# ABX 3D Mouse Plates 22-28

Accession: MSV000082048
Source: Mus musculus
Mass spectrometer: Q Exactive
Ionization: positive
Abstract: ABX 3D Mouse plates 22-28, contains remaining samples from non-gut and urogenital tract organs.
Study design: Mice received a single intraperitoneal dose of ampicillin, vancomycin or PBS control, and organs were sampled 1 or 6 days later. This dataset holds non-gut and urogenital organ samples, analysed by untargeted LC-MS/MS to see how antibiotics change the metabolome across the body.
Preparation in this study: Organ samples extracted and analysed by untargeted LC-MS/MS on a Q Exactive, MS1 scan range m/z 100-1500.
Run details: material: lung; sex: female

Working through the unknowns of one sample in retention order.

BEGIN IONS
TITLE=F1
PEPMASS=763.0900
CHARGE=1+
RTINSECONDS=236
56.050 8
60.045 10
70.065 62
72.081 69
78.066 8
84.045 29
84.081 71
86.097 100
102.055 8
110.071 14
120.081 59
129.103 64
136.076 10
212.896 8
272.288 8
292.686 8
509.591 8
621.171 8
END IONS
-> Low-mass fragments fit 136.076 C8H10NO+, 129.103 C6H13N2O+, 120.081 C8H10N+, 110.071 C5H8N3+, 102.055 C4H8NO2+, 86.097 C5H12N+, 84.081 C5H10N+, 84.045 C4H6NO+, 72.081 C4H10N+, 70.065 C4H8N+, 60.045 C2H6NO+, 56.050 C3H6N+.

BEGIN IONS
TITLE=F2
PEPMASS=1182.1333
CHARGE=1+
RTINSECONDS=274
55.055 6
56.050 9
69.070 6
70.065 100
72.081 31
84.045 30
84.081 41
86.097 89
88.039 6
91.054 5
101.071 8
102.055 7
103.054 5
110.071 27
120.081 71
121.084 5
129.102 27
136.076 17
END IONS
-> Low-mass fragments fit 136.076 C8H10NO+, 129.102 C6H13N2O+, 120.081 C8H10N+, 110.071 C5H8N3+, 103.054 C8H7+, 102.055 C4H8NO2+, 101.071 C4H9N2O+, 88.039 C3H6NO2+, 86.097 C5H12N+, 84.081 C5H10N+, 84.045 C4H6NO+, 72.081 C4H10N+, 70.065 C4H8N+, 69.070 C5H9+, 56.050 C3H6N+, 55.055 C4H7+.

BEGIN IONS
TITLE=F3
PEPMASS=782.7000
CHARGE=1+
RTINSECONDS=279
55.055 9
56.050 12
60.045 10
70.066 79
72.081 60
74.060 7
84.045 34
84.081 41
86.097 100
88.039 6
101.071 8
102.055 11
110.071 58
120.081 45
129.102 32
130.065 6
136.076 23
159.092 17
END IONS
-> Low-mass fragments fit 159.092 C10H11N2+, 136.076 C8H10NO+, 130.065 C9H8N+, 129.102 C6H13N2O+, 120.081 C8H10N+, 110.071 C5H8N3+, 102.055 C4H8NO2+, 101.071 C4H9N2O+, 88.039 C3H6NO2+, 86.097 C5H12N+, 84.081 C5H10N+, 84.045 C4H6NO+, 74.060 C3H8NO+, 72.081 C4H10N+, 70.066 C4H8N+, 60.045 C2H6NO+, 56.050 C3H6N+, 55.055 C4H7+.

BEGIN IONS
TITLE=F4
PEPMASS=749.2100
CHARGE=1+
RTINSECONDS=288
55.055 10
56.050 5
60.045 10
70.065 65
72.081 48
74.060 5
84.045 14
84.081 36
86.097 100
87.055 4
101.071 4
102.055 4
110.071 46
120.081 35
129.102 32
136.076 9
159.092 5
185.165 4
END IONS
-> Low-mass fragments fit 136.076 C8H10NO+, 129.102 C6H13N2O+, 120.081 C8H10N+, 110.071 C5H8N3+, 86.097 C5H12N+, 84.081 C5H10N+, 84.045 C4H6NO+, 72.081 C4H10N+, 70.065 C4H8N+, 60.045 C2H6NO+, 55.055 C4H7+.

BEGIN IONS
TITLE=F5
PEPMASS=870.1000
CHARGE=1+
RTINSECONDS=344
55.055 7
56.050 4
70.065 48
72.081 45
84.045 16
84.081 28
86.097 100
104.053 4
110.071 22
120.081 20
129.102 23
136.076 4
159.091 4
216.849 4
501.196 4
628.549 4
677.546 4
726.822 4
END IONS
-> Low-mass fragments fit 129.102 C6H13N2O+, 120.081 C8H10N+, 110.071 C5H8N3+, 86.097 C5H12N+, 84.081 C5H10N+, 84.045 C4H6NO+, 72.081 C4H10N+, 70.065 C4H8N+, 55.055 C4H7+.

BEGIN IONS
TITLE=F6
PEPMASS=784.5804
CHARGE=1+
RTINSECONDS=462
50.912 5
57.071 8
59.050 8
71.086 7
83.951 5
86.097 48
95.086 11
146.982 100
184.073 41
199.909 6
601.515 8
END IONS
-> Composition C42H84NNaO8P+; not identified further. Likely class: Glycerophospholipids. Confidence 0.95.
Assigned peaks: 57.071: C4H9+ | 59.050: C3H7O+ | 71.086: C5H11+ | 86.097: C5H12N+ | 95.086: C7H11+ | 146.982: C2H5NaO4P+ | 601.515: C37H70NaO4+

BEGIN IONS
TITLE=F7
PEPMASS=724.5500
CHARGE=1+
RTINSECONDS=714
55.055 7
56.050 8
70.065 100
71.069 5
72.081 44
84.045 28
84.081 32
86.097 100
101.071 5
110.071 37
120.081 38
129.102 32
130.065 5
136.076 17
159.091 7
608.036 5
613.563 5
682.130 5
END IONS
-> Low-mass fragments fit 159.091 C10H11N2+, 136.076 C8H10NO+, 130.065 C9H8N+, 120.081 C8H10N+, 110.071 C5H8N3+, 86.097 C5H12N+, 84.081 C5H10N+, 84.045 C4H6NO+, 72.081 C4H10N+, 70.065 C4H8N+, 56.050 C3H6N+, 55.055 C4H7+.
